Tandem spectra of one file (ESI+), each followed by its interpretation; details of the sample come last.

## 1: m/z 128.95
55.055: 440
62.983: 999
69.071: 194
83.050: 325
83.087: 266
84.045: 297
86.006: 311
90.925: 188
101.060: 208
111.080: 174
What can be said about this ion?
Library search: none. Formula: undetermined. RT = 2228 s

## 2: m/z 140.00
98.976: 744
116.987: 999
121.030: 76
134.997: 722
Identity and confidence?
Likely inorganic or metal-containing ion. Estimated probability 0.80. RT = 2232 s

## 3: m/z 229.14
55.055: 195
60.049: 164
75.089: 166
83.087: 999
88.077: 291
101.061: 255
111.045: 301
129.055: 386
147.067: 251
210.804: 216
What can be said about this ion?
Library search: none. Formula: undetermined. RT = 2239 s

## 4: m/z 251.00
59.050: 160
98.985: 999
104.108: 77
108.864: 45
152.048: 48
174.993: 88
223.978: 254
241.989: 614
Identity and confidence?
Likely inorganic or metal-containing ion. Estimated probability 0.80. RT = 2248 s

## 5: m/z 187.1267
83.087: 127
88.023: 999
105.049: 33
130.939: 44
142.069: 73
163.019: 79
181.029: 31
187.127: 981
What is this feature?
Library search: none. Formula: undetermined. Low-mass fragments fit 83.087 C6H11+. RT = 2254 s

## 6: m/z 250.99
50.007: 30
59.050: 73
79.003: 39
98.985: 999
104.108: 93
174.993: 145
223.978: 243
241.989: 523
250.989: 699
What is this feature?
Likely inorganic or metal-containing ion. Estimated probability 0.80. RT = 2258 s

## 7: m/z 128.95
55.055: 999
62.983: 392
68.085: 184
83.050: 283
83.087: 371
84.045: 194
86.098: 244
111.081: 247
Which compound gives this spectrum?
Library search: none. Formula: undetermined. RT = 2260 s

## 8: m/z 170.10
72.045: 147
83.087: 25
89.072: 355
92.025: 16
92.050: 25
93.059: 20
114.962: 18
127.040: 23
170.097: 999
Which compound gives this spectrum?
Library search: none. Formula: undetermined. RT = 2260 s

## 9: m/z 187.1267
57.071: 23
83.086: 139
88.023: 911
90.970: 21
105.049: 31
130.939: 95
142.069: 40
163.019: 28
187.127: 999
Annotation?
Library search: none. Formula: undetermined. Low-mass fragments fit 83.086 C6H11+. RT = 2275 s

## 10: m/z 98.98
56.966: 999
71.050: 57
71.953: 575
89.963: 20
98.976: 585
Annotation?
Likely inorganic or metal-containing ion. Estimated probability 0.80. RT = 2280 s

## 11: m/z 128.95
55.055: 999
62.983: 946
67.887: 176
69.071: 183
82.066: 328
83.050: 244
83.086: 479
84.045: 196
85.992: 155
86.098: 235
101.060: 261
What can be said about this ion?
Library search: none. Formula: undetermined. RT = 2282 s

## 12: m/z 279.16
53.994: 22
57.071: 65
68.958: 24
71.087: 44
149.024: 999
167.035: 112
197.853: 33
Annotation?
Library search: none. Formula: undetermined. RT = 2284 s

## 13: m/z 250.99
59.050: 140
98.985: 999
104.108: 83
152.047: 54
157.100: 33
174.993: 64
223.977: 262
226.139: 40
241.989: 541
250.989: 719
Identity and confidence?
Likely inorganic or metal-containing ion. Estimated probability 0.80. RT = 2291 s

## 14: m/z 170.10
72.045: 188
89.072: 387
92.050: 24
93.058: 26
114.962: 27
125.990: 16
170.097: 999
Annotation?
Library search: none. Formula: undetermined. RT = 2292 s

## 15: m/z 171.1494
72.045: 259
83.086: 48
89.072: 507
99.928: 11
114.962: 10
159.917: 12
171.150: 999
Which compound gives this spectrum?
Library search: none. Formula: undetermined. Low-mass fragments fit 89.072 C3H9N2O+, 83.086 C6H11+. RT = 2294 s

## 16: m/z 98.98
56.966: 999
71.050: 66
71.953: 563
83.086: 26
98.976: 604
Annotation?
Likely inorganic or metal-containing ion. Estimated probability 0.80. RT = 2301 s

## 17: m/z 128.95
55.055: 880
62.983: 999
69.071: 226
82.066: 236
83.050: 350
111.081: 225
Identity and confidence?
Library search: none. Formula: undetermined. RT = 2304 s

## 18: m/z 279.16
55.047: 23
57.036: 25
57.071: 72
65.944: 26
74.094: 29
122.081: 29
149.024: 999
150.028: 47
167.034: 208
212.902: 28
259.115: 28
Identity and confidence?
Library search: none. Formula: undetermined. RT = 2305 s

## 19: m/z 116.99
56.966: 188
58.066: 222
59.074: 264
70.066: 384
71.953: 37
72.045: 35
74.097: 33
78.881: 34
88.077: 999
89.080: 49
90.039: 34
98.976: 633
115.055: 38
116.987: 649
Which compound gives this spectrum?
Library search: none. Formula: undetermined. RT = 2305 s

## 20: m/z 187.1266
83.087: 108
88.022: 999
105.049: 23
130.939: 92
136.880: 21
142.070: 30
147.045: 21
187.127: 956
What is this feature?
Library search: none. Formula: undetermined. Low-mass fragments fit 83.087 C6H11+. RT = 2308 s

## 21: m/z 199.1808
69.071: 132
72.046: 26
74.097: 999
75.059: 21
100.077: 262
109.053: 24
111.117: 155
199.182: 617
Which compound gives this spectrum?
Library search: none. Formula: undetermined. Low-mass fragments fit 111.117 C8H15+, 100.077 C5H10NO+. RT = 2311 s

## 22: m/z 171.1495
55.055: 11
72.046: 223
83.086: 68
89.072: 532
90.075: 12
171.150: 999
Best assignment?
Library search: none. Formula: undetermined. Low-mass fragments fit 89.072 C3H9N2O+, 83.086 C6H11+. RT = 2315 s

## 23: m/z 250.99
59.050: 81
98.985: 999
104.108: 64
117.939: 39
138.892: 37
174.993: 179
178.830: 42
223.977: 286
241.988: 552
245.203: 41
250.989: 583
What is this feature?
Likely inorganic or metal-containing ion. Estimated probability 0.80. RT = 2324 s

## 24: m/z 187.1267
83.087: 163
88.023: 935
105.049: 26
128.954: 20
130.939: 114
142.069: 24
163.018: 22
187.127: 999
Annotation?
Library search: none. Formula: undetermined. Low-mass fragments fit 83.087 C6H11+. RT = 2330 s

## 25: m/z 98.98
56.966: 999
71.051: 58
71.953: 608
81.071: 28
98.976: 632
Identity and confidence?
Likely inorganic or metal-containing ion. Estimated probability 0.80. RT = 2333 s

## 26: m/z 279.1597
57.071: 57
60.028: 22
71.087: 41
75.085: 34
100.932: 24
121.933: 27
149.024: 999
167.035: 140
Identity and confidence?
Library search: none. Formula: undetermined. RT = 2337 s

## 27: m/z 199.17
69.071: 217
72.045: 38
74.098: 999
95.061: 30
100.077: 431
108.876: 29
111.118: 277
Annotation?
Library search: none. Formula: undetermined. Low-mass fragments fit 111.118 C8H15+. RT = 2339 s

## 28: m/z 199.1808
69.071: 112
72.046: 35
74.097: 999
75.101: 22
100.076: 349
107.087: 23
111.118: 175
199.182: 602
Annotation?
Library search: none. Formula: undetermined. Low-mass fragments fit 111.118 C8H15+, 100.076 C5H10NO+. RT = 2343 s

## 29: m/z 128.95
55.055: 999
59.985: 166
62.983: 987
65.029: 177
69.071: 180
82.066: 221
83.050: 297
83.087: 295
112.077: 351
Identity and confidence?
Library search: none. Formula: undetermined. RT = 2346 s

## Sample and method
Source: Rhodospirillales_bacterium
MS platform: Q Exactive
Preparation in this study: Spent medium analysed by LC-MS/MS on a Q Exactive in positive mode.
Strain: URHD0017
Treatment: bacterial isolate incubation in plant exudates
Method: Q Exactive, positive mode, LC-MS/MS
Material: spent medium
Data set: Avena isolates exudates uptake
MassIVE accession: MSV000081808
